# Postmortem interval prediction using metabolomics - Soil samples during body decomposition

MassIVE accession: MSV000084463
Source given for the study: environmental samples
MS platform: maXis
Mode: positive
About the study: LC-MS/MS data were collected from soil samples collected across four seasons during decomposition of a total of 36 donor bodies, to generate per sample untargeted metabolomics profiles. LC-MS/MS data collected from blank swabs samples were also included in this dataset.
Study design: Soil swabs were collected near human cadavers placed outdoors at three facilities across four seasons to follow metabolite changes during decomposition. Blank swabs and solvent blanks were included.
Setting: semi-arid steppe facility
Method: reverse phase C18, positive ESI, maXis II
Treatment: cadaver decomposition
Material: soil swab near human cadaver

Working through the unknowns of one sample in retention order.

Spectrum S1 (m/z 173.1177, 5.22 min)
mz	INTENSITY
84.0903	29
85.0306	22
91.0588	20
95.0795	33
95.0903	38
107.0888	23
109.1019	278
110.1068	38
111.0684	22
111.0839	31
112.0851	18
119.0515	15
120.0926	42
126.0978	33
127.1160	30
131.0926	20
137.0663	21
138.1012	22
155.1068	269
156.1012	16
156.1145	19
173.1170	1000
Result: Ion C9H17O3+, likely [M+H]+ of C9H16O3; structure open.
Fragment ions: 109.1019: C8H13+; 155.1068: C9H15O2+; 173.1170: C9H17O3+ precursor

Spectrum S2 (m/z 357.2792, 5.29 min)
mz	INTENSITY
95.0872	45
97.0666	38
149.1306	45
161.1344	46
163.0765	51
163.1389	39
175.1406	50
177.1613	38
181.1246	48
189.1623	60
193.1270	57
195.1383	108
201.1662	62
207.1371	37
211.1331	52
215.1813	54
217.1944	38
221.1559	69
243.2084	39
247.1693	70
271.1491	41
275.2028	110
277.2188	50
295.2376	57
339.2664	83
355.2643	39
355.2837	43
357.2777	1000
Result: Ion formula probably C24H37O2+.

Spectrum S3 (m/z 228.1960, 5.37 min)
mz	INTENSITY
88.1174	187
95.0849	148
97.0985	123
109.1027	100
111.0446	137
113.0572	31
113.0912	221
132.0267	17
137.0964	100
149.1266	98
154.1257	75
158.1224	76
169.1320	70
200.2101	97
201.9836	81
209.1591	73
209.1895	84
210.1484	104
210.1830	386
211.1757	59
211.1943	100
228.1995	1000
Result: Small ions: 109.1027 C8H13+.

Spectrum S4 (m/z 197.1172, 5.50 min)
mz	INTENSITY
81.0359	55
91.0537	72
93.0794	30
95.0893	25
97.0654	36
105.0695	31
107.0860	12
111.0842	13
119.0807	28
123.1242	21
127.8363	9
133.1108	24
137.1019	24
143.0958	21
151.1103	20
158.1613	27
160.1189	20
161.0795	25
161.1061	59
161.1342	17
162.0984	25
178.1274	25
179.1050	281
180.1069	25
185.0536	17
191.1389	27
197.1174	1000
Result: Ion C11H17O3+, likely [M+H]+ of C11H16O3; structure open.
Possible structures for C11H16O3 [M+H]+ (probability): 0.13 4-hydroxy-4,8,8-trimethyl-9-oxabicyclo[4.2.1]non-1-en-3-one, CC1(C)CC2CC(C)(O)C(=O)C=C1O2; 0.06 Loliolide, CC1(C)CC(O)CC2(C)OC(=O)C=C12; 0.05 CC1(C)CC(O)CC2(C)OC1=CC2=O; 0.76 not listed
Fragment ions: 91.0537: C7H7+; 97.0654: C6H9O+; 105.0695: C8H9+; 107.0860: C8H11+; 151.1103: C10H15O+; 179.1050: C11H15O2+; 197.1174: C11H17O3+ precursor

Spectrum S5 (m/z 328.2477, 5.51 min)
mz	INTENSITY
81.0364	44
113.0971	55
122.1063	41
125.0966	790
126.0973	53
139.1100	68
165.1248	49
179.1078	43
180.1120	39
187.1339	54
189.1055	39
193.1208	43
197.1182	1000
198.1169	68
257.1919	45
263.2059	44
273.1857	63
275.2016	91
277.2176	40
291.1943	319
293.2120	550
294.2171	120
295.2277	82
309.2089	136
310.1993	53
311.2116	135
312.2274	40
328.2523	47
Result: Ion formula probably C18H34NO4+.
Fragment ions: 113.0971: C7H13O+; 125.0966: C8H13O+; 139.1100: C9H15O+; 179.1078: C11H15O2+; 187.1339: C10H19O3+; 197.1182: C11H17O3+; 257.1919: C18H25O+; 275.2016: C18H27O2+; 293.2120: C18H29O3+

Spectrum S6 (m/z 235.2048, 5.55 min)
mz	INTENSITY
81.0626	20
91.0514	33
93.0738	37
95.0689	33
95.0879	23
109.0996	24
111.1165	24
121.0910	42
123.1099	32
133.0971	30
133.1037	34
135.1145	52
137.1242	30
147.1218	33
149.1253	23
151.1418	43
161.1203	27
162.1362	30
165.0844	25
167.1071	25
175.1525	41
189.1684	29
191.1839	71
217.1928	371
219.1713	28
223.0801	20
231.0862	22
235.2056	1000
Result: Ion formula probably C16H27O+.
Fragment ions: 109.0996: C8H13+; 111.1165: C8H15+; 217.1928: C16H25+; 235.2056: C16H27O+ precursor

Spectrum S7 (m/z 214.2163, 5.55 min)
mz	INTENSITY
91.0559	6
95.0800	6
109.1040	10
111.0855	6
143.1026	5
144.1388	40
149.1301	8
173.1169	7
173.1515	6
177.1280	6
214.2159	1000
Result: Ion formula probably C13H28NO+.

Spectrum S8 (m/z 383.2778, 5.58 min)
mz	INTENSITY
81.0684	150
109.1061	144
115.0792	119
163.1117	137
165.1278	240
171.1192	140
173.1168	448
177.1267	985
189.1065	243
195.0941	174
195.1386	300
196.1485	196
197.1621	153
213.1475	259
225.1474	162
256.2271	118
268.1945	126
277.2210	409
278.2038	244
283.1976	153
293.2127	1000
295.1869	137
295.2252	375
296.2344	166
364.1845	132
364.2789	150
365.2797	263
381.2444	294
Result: Ion formula probably C22H39O5+.
Fragment ions: 81.0684: C6H9+; 163.1117: C11H15O+; 165.1278: C11H17O+; 173.1168: C9H17O3+; 177.1267: C12H17O+; 195.1386: C12H19O2+; 213.1475: C12H21O3+; 225.1474: C13H21O3+; 293.2127: C18H29O3+; 295.1869: C17H27O4+; 295.2252: C18H31O3+
